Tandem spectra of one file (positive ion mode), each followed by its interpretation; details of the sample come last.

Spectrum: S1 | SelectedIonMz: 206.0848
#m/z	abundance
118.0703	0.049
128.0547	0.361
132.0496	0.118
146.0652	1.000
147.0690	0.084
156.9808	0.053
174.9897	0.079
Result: Ion formula probably C11H12NO3+. Much of the strong signal is not assigned to this ion. Observed at 224 s.

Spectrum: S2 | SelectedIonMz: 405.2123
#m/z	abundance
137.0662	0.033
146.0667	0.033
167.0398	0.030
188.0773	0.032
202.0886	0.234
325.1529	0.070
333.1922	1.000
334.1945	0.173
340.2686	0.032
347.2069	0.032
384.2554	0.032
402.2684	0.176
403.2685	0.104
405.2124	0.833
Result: C17H34NaO9+; most likely C17H34O9 as [M+Na]+. No structure assigned. Observed at 224 s.
Structure candidates for C17H34O9 [M+Na]+, most likely first: CCOCCOCCOCCOCCOCCOCCOCCC(=O)O 24% | none of these 76%
Annotated peaks: 325.1529 = C13H25O9+ (loss of C4H9Na) | 405.2124 = precursor

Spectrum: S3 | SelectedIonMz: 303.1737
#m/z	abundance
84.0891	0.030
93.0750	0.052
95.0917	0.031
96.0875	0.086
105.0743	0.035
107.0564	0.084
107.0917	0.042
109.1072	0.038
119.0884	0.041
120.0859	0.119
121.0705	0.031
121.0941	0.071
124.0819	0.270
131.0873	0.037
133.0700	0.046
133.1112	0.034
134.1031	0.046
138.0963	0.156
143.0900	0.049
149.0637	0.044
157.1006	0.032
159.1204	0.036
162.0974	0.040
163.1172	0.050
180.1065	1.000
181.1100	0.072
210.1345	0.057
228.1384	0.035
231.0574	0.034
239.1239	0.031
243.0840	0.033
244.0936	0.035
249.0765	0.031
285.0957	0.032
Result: Ion formula probably C17H23N2O3+. A better scan would help confirm this. Much of the strong signal is not assigned to this ion. Observed at 226 s.

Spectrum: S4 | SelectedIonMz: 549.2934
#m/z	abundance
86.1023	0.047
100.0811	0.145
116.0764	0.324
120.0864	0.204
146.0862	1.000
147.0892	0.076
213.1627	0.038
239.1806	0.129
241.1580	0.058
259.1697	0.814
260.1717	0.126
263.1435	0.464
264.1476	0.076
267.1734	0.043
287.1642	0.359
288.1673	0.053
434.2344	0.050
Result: Ion formula probably C27H41N4O8+. Observed at 226 s.
Annotated peaks: 239.1806 = C18H23+ | 259.1697 = C17H23O2+ | 263.1435 = C19H19O+ | 267.1734 = C14H23N2O3+

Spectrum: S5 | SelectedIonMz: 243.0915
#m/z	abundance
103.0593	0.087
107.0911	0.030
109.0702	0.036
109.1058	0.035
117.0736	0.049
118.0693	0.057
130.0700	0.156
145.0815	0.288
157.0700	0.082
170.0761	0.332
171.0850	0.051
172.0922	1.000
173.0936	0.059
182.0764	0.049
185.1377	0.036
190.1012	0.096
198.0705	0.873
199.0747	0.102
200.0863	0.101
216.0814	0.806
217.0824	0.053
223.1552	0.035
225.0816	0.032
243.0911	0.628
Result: Tentative formulas, best first: C9H15N4O2S+ (score 0.71, explains 79%). Top candidate: [M+H]+ of C9H14N4O2S. Under C9H15N4O2S+: fragment formulas: 216.0814 C8H14N3O2S+, 200.0863 C8H14N3OS+, 198.0705 C8H12N3OS+, 182.0764 C8H12N3S+, 172.0922 C7H14N3S+, 170.0761 C7H12N3S+, 145.0815 C6H13N2S+, 130.0700 C6H12NS+, 118.0693 C5H12NS+, 117.0736 C6H13S+, 103.0593 C5H11S+. Mass differences fit HCN to 216.0814, HNCO to 200.0863, CH3NO to 198.0705. Observed at 227 s.

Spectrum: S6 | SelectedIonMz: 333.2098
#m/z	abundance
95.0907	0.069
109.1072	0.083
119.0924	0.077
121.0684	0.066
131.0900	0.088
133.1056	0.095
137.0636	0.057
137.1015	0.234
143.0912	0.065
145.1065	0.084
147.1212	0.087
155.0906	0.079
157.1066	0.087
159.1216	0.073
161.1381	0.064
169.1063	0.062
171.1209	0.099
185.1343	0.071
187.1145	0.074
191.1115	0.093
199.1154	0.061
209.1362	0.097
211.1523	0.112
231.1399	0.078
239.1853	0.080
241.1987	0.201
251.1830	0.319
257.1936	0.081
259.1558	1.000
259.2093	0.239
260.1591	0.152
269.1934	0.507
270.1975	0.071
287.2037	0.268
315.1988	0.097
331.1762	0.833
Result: Ion formula probably C20H29O4+. Much of the strong signal is not assigned to this ion. Observed at 227 s.

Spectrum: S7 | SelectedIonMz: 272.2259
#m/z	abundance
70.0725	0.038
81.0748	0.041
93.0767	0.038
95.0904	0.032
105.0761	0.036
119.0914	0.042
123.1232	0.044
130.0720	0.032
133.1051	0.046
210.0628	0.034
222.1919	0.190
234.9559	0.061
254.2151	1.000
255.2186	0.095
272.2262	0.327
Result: Ion formula probably C15H30NO3+. A better scan would help confirm this. Observed at 229 s.
Structure candidates for C15H29NO3 [M+H]+, most likely first: COC(=O)CCCCCCCC1CCC(O)C(C)N1 38% | none of these 62%
Annotated peaks: 254.2151 = C15H28NO2+ (loss of H2O) | 272.2262 = precursor

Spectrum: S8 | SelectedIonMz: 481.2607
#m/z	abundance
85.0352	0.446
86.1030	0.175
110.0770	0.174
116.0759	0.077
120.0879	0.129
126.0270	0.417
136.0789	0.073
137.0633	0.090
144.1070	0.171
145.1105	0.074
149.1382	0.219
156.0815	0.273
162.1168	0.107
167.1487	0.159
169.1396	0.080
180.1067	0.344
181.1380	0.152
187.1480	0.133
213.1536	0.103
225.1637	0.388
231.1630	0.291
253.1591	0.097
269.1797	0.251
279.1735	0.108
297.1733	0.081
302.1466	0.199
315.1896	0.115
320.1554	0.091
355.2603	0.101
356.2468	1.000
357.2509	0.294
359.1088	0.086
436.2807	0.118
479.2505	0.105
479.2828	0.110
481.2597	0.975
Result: C21H41N2O8S+; most likely C21H40N2O8S as [M+H]+. No structure assigned. Class: Fatty Acyls. A better scan would help confirm this. Observed at 230 s.
Structure candidates for C21H40N2O8S [M+H]+, most likely first: C[N+](C)(C)CC(CC(=O)[O-])OC(=O)CCCCCCCCCCC(=O)NCCS(=O)(=O)O (in silico) 18% | none of these 82%
Annotated peaks: 136.0789 = C5H14NOS+ | 137.0633 = C5H13O2S+ | 156.0815 = C11H10N+ | 180.1067 = C7H18NO2S+ | 187.1480 = C14H19+ | 225.1637 = C17H21+ | 279.1735 = C12H27N2O3S+ | 302.1466 = C14H24NO4S+ | 315.1896 = C19H27N2S+ | 320.1554 = C14H26NO5S+ | 355.2603 = C19H35N2O4+ | 356.2468 = C19H34NO5+ | 481.2597 = precursor

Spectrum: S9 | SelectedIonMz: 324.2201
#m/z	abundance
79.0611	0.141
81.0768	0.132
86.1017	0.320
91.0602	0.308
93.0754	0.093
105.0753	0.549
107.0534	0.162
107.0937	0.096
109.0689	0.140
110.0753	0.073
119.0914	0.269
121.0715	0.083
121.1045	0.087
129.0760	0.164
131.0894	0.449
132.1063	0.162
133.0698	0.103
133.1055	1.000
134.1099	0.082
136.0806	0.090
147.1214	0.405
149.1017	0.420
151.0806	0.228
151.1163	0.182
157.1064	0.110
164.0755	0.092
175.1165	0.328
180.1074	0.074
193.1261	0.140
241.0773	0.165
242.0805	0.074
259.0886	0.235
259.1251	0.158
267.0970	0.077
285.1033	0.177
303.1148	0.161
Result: Ion formula probably C18H30NO4+. Much of the strong signal is not assigned to this ion. Observed at 233 s.

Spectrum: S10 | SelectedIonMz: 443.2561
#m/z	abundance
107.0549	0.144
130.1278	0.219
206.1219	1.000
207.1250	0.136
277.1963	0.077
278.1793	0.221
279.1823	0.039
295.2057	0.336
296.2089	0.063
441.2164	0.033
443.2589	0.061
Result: Ion formula probably C25H35N2O5+. A better scan would help confirm this. Much of the strong signal is not assigned to this ion. Observed at 234 s.

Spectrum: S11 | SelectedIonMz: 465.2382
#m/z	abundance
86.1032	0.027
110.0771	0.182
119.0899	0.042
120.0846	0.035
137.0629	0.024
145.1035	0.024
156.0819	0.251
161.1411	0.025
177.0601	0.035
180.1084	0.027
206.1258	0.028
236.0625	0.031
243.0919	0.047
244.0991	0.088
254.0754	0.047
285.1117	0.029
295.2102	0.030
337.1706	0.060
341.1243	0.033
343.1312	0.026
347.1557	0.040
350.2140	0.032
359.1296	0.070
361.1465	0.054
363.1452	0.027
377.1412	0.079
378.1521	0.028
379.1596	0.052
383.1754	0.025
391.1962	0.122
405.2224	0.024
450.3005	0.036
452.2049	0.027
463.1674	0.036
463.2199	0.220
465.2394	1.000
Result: C25H34N2NaO5+; most likely C25H34N2O5 as [M+Na]+. No structure assigned. Another ion of the same compound would help confirm this. Observed at 234 s.
Annotated peaks: 145.1035 = C11H13+ | 156.0819 = C11H10N+ | 244.0991 = C14H14NO3+ | 295.2102 = C21H27O+ | 377.1412 = C21H22NaO5+ (loss of C4H12N2) | 391.1962 = C25H27O4+ (loss of H7N2NaO) | 405.2224 = C25H29N2O3+ (loss of H5NaO2) | 465.2394 = precursor

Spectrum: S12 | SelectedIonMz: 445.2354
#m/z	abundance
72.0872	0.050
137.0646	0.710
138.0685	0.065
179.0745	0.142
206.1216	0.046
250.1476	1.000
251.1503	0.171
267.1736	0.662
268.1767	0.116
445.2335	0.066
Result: Tentatively JBIR-94, COc1cc(CCC(=O)NCCCCNC(=O)CCc2ccc(O)c(OC)c2)ccc1O (C24H32N2O6, [M+H]+). Class: Phenols. Observed at 237 s.
Structure candidates for C24H32N2O6 [M+H]+, most likely first: JBIR-94, COc1cc(CCC(=O)NCCCCNC(=O)CCc2ccc(O)c(OC)c2)ccc1O 67% | none of these 33%

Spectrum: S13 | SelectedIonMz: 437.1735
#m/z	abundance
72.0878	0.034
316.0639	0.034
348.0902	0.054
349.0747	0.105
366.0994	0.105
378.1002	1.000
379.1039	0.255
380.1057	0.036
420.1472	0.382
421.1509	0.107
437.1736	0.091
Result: Tentative formulas, best first: C24H25N2O6+ (score 0.68, explains 79%); C16H29N4O8S+ (score 0.14, explains 85%). Under C24H25N2O6+: fragment formulas: 420.1472 C24H22NO6+, 378.1002 C21H16NO6+, 366.0994 C20H16NO6+, 349.0747 C20H13O6+, 348.0902 C20H14NO5+. Mass differences fit NH3 to 420.1472, C3H9N to 378.1002. Observed at 238 s.

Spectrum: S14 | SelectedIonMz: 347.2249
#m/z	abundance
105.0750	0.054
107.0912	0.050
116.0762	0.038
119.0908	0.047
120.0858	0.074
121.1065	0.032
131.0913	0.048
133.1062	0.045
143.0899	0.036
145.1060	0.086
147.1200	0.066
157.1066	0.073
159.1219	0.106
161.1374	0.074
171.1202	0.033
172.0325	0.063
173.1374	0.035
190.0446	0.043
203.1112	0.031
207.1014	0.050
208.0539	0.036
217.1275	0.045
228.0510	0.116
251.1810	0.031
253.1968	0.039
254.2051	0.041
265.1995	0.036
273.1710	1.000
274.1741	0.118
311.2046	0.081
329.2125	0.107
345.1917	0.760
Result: Composition C21H31O4+; not identified further. A better scan would help confirm this. Much of the strong signal is not assigned to this ion. Observed at 239 s.

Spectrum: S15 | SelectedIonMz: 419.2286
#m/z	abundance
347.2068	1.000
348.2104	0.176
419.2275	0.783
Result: C18H36NaO9+; most likely C18H36O9 as [M+Na]+. No structure assigned. Class: Carboxylic acids and derivatives. Observed at 241 s.
Structure candidates for C18H36O9 [M+Na]+, most likely first: CCCOCCOCCOCCOCCOCCOCCOCCC(=O)O 6% | O=C(O)CCOCCCOCCCOCCCOCCCOCC(O)CO (in silico) 4% | CC(C)OCCOCCOCCOCCOCCOCCOCCC(=O)O 4% | COCCOCCOCCOCCOCCCOCCCOCCC(=O)O (in silico) 3% | none of these 83%

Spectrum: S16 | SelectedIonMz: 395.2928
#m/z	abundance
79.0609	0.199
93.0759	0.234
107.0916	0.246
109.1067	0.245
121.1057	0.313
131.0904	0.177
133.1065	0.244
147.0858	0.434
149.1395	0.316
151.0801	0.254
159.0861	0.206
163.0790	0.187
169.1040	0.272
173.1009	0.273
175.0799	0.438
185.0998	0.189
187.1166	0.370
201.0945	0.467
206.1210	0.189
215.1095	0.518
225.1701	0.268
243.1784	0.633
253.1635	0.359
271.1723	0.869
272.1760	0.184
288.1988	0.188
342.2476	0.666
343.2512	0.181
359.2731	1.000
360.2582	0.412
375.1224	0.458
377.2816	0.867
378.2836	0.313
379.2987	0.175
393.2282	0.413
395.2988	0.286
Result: C22H39N2O4+; most likely C22H38N2O4 as [M+H]+. No structure assigned. Much of the strong signal is not assigned to this ion. Observed at 242 s.

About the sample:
Species: Mus musculus
Mass spectrometer: impact
Study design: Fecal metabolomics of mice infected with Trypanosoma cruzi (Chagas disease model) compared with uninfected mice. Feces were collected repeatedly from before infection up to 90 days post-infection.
Extract: 50% methanol
Time: day 24 post-infection
Health: Chagas disease (infected)
Infection phase: post
Latitude and longitude as deposited: 32.84 N, 117.26 W
Treatment: Trypanosoma cruzi infection (CL+Luc)
Method: LC-MS C18 positive ESI, maXis Impact
Material: feces
Keywords: Chagas, fecal, Trypanosoma cruzi
